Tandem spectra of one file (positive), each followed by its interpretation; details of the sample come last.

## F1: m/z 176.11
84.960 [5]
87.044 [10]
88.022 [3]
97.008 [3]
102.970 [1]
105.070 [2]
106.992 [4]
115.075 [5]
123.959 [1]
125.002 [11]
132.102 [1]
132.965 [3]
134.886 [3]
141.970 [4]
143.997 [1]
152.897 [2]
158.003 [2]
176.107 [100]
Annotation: Formula: undetermined. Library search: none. It comes off at 0.7 min.

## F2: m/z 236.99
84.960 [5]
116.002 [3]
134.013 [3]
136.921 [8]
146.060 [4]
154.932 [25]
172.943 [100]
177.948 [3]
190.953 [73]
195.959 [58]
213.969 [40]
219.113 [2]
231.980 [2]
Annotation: Likely inorganic or metal-containing ion. Estimated probability 0.80. It comes off at 0.8 min.

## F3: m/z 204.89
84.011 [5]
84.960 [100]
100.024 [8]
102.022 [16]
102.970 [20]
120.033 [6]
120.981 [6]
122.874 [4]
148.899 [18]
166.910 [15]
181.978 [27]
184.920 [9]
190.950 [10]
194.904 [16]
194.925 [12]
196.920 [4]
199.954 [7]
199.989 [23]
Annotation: Likely inorganic or metal-containing ion. Estimated probability 0.80. It comes off at 0.8 min.

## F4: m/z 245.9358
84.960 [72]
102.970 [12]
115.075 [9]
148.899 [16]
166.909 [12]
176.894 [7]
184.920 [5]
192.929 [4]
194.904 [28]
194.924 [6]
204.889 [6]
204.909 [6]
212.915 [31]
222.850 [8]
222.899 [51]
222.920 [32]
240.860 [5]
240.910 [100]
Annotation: Likely inorganic or metal-containing ion. Estimated probability 0.65. It comes off at 0.8 min.

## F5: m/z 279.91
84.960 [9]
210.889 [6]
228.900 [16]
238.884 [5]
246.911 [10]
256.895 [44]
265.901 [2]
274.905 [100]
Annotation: Likely inorganic or metal-containing ion. Estimated probability 0.80. It comes off at 0.8 min.

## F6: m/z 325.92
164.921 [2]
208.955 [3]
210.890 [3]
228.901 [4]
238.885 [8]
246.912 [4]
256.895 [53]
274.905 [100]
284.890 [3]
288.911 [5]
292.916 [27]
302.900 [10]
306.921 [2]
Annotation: Likely inorganic or metal-containing ion. Estimated probability 0.80. It comes off at 0.8 min.

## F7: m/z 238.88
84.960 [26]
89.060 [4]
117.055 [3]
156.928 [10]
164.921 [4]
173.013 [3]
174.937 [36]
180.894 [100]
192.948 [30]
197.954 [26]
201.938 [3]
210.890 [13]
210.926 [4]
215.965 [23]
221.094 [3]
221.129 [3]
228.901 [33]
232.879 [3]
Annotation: Likely inorganic or metal-containing ion. Estimated probability 0.65. It comes off at 0.8 min.

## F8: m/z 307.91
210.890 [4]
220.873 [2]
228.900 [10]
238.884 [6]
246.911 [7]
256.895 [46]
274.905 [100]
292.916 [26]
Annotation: Likely inorganic or metal-containing ion. Estimated probability 0.80. It comes off at 0.8 min.

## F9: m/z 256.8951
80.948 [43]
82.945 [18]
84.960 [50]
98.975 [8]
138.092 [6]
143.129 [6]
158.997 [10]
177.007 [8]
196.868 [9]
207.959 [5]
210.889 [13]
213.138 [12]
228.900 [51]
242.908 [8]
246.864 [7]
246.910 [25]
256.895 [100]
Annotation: Likely inorganic or metal-containing ion. Estimated probability 0.65. It comes off at 0.8 min.

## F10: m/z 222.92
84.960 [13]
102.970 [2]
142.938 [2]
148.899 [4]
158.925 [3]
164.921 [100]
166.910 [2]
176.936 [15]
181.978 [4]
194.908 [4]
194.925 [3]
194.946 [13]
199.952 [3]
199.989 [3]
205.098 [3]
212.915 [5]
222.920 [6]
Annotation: Likely inorganic or metal-containing ion. Estimated probability 0.65. It comes off at 0.8 min.

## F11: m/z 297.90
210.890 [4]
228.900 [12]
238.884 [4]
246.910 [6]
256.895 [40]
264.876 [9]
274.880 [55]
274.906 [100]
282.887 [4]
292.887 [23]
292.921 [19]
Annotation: Likely inorganic or metal-containing ion. Estimated probability 0.80. It comes off at 0.8 min.

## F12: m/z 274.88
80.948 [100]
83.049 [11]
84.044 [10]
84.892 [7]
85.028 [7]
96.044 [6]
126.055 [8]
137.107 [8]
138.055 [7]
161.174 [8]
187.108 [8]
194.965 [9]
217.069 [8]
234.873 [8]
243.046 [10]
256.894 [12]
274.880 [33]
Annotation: Formula: undetermined. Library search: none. It comes off at 0.8 min.

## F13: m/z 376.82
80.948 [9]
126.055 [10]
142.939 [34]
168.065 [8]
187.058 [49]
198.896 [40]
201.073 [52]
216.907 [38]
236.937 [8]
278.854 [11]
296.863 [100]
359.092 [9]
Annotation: Likely inorganic or metal-containing ion. Estimated probability 0.80. It comes off at 0.8 min.

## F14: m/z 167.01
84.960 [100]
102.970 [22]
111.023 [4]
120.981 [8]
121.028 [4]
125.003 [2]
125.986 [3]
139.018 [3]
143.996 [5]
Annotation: Probably not a sample metabolite as such: calcium adduct ion, CaC3H8N2O2Na+. Estimated probability 0.86. It comes off at 0.8 min.

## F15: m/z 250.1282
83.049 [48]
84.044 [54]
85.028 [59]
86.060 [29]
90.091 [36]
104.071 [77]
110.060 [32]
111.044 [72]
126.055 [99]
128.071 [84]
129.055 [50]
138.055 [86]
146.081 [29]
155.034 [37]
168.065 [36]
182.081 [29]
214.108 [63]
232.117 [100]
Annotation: Small ions: 146.081 C6H12NO3+, 129.055 C6H9O3+, 128.071 C6H10NO2+, 104.071 C4H10NO2+, 90.091 C4H12NO+, 86.060 C4H8NO+, 85.028 C4H5O2+, 84.044 C4H6NO+, 83.049 C5H7O+. Formula: undetermined. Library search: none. It comes off at 0.9 min.

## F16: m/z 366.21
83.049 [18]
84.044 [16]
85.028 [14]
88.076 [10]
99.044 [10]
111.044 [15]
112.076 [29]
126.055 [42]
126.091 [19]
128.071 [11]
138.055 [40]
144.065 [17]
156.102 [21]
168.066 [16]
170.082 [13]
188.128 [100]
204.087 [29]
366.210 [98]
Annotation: Small ions: 170.082 C8H12NO3+, 168.066 C8H10NO3+, 156.102 C8H14NO2+, 144.065 C6H10NO3+, 128.071 C6H10NO2+, 126.055 C6H8NO2+, 112.076 C6H10NO+, 99.044 C5H7O2+, 88.076 C4H10NO+, 85.028 C4H5O2+, 84.044 C4H6NO+, 83.049 C5H7O+. Formula: undetermined. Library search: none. It comes off at 0.9 min.

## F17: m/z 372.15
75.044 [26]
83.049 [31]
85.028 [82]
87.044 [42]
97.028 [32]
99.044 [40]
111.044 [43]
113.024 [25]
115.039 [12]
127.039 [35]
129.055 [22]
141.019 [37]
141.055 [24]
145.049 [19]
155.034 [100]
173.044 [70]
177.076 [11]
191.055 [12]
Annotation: Small ions: 141.055 C7H9O3+, 141.019 C6H5O4+, 127.039 C6H7O3+, 115.039 C5H7O3+, 113.024 C5H5O3+, 111.044 C6H7O2+, 99.044 C5H7O2+, 97.028 C5H5O2+, 87.044 C4H7O2+, 85.028 C4H5O2+, 83.049 C5H7O+, 75.044 C3H7O2+. Formula: undetermined. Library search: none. It comes off at 0.9 min.

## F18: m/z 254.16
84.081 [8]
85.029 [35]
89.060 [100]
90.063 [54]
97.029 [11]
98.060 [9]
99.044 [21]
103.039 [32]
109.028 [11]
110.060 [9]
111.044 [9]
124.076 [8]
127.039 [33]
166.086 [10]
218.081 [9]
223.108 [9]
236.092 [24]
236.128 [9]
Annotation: Small ions: 89.060 C4H9O2+. Formula: undetermined. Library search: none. It comes off at 0.9 min.

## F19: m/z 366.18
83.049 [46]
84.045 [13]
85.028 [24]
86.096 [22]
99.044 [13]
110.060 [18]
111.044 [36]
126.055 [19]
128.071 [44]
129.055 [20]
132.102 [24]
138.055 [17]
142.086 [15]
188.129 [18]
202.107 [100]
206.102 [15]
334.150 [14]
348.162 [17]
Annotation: Small ions: 142.086 C7H12NO2+, 138.055 C7H8NO2+, 132.102 C6H14NO2+, 129.055 C6H9O3+, 128.071 C6H10NO2+, 126.055 C6H8NO2+, 111.044 C6H7O2+, 99.044 C5H7O2+, 86.096 C5H12N+, 85.028 C4H5O2+, 84.045 C4H6NO+, 83.049 C5H7O+. Formula: undetermined. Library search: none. It comes off at 1.0 min.

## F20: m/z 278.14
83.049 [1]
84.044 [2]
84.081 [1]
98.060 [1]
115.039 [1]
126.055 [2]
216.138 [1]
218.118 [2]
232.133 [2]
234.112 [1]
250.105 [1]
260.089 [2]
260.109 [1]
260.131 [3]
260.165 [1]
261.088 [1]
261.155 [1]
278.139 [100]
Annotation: Small ions: 126.055 C6H8NO2+, 115.039 C5H7O3+, 98.060 C5H8NO+, 84.081 C5H10N+, 84.044 C4H6NO+, 83.049 C5H7O+. Formula: undetermined. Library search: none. It comes off at 1.0 min.

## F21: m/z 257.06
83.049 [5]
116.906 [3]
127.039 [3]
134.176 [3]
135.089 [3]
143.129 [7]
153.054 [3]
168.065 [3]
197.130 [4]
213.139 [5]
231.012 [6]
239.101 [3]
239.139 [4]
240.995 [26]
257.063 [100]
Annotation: Small ions: 83.049 C5H7O+. Formula: undetermined. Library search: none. It comes off at 1.0 min.

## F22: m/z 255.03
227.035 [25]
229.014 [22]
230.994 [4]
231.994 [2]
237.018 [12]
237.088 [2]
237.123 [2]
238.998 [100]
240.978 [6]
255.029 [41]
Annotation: Formula: undetermined. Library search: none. It comes off at 1.1 min.

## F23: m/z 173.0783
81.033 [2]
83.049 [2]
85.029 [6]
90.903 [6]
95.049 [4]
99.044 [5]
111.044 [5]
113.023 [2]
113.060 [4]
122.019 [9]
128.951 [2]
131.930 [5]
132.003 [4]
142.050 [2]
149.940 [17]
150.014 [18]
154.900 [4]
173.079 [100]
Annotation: Small ions: 142.050 C6H8NO3+, 113.023 C5H5O3+. Formula: undetermined. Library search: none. It comes off at 1.1 min.

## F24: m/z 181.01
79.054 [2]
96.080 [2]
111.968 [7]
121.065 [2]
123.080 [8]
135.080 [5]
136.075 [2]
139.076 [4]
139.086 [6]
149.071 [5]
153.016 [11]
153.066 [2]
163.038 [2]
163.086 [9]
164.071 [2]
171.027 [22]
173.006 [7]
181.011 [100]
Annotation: Formula: undetermined. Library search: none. It comes off at 1.1 min.

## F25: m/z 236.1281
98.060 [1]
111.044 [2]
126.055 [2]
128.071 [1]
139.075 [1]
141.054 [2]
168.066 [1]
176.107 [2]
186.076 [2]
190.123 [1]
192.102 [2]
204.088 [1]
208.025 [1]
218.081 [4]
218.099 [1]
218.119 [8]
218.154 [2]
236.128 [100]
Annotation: Small ions: 168.066 C8H10NO3+, 128.071 C6H10NO2+, 126.055 C6H8NO2+, 98.060 C5H8NO+. Formula: undetermined. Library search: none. It comes off at 1.1 min.

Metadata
Source given for the study: environmental samples
Mass spectrometer: Q Exactive
Preparation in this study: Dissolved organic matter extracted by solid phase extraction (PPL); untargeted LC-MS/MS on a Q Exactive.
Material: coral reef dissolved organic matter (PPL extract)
Extract: solid phase extraction PPL
Setting: coral reef incubation experiment
Data set: Coral reef DOM - REACTOME Hawaii 2017
